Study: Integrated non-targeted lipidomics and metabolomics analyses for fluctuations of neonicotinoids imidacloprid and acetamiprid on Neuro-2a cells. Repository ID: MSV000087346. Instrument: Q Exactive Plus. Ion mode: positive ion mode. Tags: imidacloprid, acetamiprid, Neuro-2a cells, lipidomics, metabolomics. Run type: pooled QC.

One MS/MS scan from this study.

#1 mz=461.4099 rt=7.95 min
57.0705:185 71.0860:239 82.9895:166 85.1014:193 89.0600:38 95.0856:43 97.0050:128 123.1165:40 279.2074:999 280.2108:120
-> By mass alone: 85.1014 C6H13+, 71.0860 C5H11+. Tentative formulas, best first: C32H54Na+ 0.19.
